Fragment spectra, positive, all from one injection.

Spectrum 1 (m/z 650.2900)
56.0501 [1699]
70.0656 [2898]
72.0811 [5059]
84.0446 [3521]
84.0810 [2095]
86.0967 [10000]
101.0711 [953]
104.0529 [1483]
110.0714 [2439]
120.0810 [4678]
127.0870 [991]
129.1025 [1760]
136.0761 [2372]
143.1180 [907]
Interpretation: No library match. Ranked ion formulas (unconfirmed): C35H44N3O7S+, score 0.08. Small ions: 143.1180 C7H15N2O+, 136.0761 C8H10NO+, 127.0870 C6H11N2O+, 120.0810 C8H10N+, 110.0714 C5H8N3+, 101.0711 C4H9N2O+, 86.0967 C5H12N+, 84.0810 C5H10N+, 84.0446 C4H6NO+, 72.0811 C4H10N+, 70.0656 C4H8N+, 56.0501 C3H6N+. Commonly read as 136.0761 (tyrosine immonium), 120.0810 (phenylalanine immonium), 110.0714 (histidine immonium), though other structures fit. Observed at 5.1 min.

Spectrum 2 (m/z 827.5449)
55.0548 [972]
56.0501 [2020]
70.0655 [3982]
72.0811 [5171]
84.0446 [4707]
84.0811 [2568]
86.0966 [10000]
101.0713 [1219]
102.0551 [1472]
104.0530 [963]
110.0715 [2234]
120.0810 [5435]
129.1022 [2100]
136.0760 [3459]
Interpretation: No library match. No confident formula. Small ions: 136.0760 C8H10NO+, 120.0810 C8H10N+, 110.0715 C5H8N3+, 102.0551 C4H8NO2+, 101.0713 C4H9N2O+, 86.0966 C5H12N+, 84.0811 C5H10N+, 84.0446 C4H6NO+, 72.0811 C4H10N+, 70.0655 C4H8N+, 56.0501 C3H6N+, 55.0548 C4H7+. Commonly read as 136.0760 (tyrosine immonium), 120.0810 (phenylalanine immonium), 110.0715 (histidine immonium), though other structures fit. Observed at 5.2 min.

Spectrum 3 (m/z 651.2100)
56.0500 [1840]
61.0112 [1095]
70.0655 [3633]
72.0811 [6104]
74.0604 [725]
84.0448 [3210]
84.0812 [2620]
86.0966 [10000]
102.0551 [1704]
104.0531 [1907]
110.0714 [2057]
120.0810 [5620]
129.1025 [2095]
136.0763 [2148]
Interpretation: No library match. No confident formula. Small ions: 136.0763 C8H10NO+, 120.0810 C8H10N+, 110.0714 C5H8N3+, 102.0551 C4H8NO2+, 86.0966 C5H12N+, 84.0812 C5H10N+, 84.0448 C4H6NO+, 74.0604 C3H8NO+, 72.0811 C4H10N+, 70.0655 C4H8N+, 56.0500 C3H6N+. Commonly read as 136.0763 (tyrosine immonium), 120.0810 (phenylalanine immonium), 110.0714 (histidine immonium), though other structures fit. Observed at 5.2 min.

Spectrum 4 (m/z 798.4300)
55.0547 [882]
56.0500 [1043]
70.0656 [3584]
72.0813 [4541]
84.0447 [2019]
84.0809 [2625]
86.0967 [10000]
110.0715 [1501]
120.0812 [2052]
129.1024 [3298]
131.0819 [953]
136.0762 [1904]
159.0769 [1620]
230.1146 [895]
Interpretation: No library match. No confident formula. Small ions: 159.0769 C6H11N2O3+, 136.0762 C8H10NO+, 131.0819 C5H11N2O2+, 120.0812 C8H10N+, 110.0715 C5H8N3+, 86.0967 C5H12N+, 84.0809 C5H10N+, 84.0447 C4H6NO+, 72.0813 C4H10N+, 70.0656 C4H8N+, 56.0500 C3H6N+, 55.0547 C4H7+. Commonly read as 136.0762 (tyrosine immonium), 120.0812 (phenylalanine immonium), 110.0715 (histidine immonium), though other structures fit. Observed at 5.3 min.

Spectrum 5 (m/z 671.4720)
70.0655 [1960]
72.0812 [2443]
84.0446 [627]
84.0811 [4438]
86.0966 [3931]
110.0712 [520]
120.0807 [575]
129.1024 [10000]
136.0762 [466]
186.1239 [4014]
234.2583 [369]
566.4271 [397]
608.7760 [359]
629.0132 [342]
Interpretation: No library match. No confident formula. Small ions: 120.0807 C8H10N+, 110.0712 C5H8N3+, 86.0966 C5H12N+, 84.0811 C5H10N+, 84.0446 C4H6NO+, 72.0812 C4H10N+, 70.0655 C4H8N+. Commonly read as 86.0966 (leucine or isoleucine immonium), 84.0811 (lysine or pipecolate immonium), 70.0655 (proline immonium), though other structures fit. Observed at 5.3 min.

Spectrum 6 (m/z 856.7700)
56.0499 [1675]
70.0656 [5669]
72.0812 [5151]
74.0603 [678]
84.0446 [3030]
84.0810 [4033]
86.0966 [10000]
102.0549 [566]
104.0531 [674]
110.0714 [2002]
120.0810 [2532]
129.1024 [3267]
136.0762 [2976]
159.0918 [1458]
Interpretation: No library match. No confident formula. Small ions: 159.0918 C10H11N2+, 136.0762 C8H10NO+, 120.0810 C8H10N+, 110.0714 C5H8N3+, 102.0549 C4H8NO2+, 86.0966 C5H12N+, 84.0810 C5H10N+, 84.0446 C4H6NO+, 74.0603 C3H8NO+, 72.0812 C4H10N+, 70.0656 C4H8N+, 56.0499 C3H6N+. Commonly read as 136.0762 (tyrosine immonium), 120.0810 (phenylalanine immonium), 110.0714 (histidine immonium), though other structures fit. Observed at 5.3 min.

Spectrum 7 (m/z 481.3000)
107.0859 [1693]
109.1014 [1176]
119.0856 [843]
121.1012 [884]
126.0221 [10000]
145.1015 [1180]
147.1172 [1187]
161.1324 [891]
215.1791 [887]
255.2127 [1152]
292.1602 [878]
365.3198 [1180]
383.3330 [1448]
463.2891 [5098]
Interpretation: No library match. Ranked ion formulas (unconfirmed): C28H41N4OS+, score 0.17. Precursor loses H2O to 463.2891. Small ions: 161.1324 C12H17+, 147.1172 C11H15+, 145.1015 C11H13+, 121.1012 C9H13+, 119.0856 C9H11+, 109.1014 C8H13+, 107.0859 C8H11+. Observed at 5.3 min.

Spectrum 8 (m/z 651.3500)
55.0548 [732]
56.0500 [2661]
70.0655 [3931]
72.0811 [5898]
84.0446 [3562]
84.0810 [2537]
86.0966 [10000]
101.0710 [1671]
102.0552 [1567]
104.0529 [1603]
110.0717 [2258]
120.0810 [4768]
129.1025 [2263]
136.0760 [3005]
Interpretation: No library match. No confident formula. Small ions: 136.0760 C8H10NO+, 120.0810 C8H10N+, 110.0717 C5H8N3+, 102.0552 C4H8NO2+, 101.0710 C4H9N2O+, 86.0966 C5H12N+, 84.0810 C5H10N+, 84.0446 C4H6NO+, 72.0811 C4H10N+, 70.0655 C4H8N+, 56.0500 C3H6N+, 55.0548 C4H7+. Commonly read as 136.0760 (tyrosine immonium), 120.0810 (phenylalanine immonium), 110.0717 (histidine immonium), though other structures fit. Observed at 5.4 min.

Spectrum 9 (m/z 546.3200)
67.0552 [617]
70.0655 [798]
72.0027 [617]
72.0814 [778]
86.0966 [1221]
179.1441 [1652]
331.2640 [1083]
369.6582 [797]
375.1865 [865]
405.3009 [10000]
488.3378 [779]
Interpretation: Tentatively the lipid PE 22:3 (C27H48NO8P, [M+H]+). (p = 0.60). Observed at 5.4 min.
Peak assignments: 67.0552 C5H7+; 70.0655 C4H8N+; 72.0814 C4H10N+; 86.0966 C5H12N+; 179.1441 C12H19O+; 331.2640 C22H35O2+; 405.3009 C25H41O4+

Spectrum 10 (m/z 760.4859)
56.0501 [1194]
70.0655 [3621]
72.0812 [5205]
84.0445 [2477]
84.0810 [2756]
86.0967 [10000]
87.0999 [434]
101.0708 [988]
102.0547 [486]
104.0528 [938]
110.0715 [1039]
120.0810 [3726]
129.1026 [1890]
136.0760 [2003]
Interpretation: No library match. No confident formula. Small ions: 136.0760 C8H10NO+, 120.0810 C8H10N+, 110.0715 C5H8N3+, 101.0708 C4H9N2O+, 86.0967 C5H12N+, 84.0810 C5H10N+, 84.0445 C4H6NO+, 72.0812 C4H10N+, 70.0655 C4H8N+, 56.0501 C3H6N+. Commonly read as 136.0760 (tyrosine immonium), 120.0810 (phenylalanine immonium), 86.0967 (leucine or isoleucine immonium), though other structures fit. Observed at 5.6 min.

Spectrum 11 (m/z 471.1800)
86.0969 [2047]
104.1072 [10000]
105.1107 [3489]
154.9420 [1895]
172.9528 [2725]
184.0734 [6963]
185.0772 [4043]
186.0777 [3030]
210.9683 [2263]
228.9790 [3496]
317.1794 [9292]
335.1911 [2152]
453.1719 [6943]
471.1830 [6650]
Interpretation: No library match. No confident formula. Small ions: 104.1072 C5H14NO+, 86.0969 C5H12N+. Commonly read as 104.1072 (choline), though other structures fit. Observed at 5.6 min.

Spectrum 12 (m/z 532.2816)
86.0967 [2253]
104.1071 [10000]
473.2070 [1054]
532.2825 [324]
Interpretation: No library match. No confident formula. Small ions: 104.1071 C5H14NO+, 86.0967 C5H12N+. Commonly read as 104.1071 (choline), 86.0967 (leucine or isoleucine immonium), though other structures fit. Observed at 5.8 min.

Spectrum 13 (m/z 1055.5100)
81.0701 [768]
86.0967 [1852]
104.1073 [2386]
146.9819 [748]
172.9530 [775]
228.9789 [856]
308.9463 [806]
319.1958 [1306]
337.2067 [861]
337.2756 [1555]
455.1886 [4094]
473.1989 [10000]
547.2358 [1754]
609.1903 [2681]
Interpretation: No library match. No confident formula. Small ions: 104.1073 C5H14NO+, 86.0967 C5H12N+, 81.0701 C6H9+. Commonly read as 104.1073 (choline), though other structures fit. Observed at 6.3 min.

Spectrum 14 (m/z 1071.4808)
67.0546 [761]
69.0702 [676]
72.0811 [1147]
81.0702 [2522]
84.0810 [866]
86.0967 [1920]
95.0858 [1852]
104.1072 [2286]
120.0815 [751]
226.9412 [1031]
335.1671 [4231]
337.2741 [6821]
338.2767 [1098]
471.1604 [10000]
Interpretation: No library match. No confident formula. Small ions: 120.0815 C8H10N+, 104.1072 C5H14NO+, 95.0858 C7H11+, 86.0967 C5H12N+, 84.0810 C5H10N+, 81.0702 C6H9+, 72.0811 C4H10N+, 69.0702 C5H9+, 67.0546 C5H7+. Commonly read as 104.1072 (choline), 86.0967 (leucine or isoleucine immonium), though other structures fit. Observed at 6.3 min.

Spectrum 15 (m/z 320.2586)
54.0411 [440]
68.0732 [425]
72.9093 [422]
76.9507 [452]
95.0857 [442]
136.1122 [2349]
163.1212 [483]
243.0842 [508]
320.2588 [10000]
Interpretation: Ion formula probably C20H34NO2+. (p = 0.76). Observed at 7.5 min.
Peak assignments: 95.0857 C7H11+; 136.1122 C9H14N+; 320.2588 C20H34NO2+ precursor
Ranked candidates: CC=C(C)CC(C)CC(C)C(=O)N1C(=O)C2CCC1(C)C2(C)C as [M+H]+ 9%; Methyltestosterone, CC12CCC(=O)C=C1CCC1C2CCC2(C)C1CCC2(C)O as [M+NH4]+ 4%; none of these 87%

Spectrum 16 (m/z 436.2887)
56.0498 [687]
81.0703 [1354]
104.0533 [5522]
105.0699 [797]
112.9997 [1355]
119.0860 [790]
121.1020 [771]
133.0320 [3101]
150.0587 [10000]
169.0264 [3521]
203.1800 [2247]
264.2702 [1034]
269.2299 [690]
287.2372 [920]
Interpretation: Tentatively the lipid FA 20:4 amide of methionine (C25H41NO3S, [M+H]+). (p = 0.56). Observed at 7.6 min.
Peak assignments: 56.0498 C3H6N+; 81.0703 C6H9+; 104.0533 C4H10NS+; 105.0699 C8H9+; 119.0860 C9H11+; 121.1020 C9H13+; 133.0320 C5H9O2S+; 150.0587 C5H12NO2S+; 203.1800 C15H23+; 269.2299 C17H33S+; 287.2372 C20H31O+

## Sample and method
Source: Mus musculus
Mass spectrometer: Q Exactive
Method: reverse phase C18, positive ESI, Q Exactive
Extract: methanol-water (1:1)
Material: duodenum
Title: ABX 3D Mouse Plates 1-16
Keywords: 3DMouse
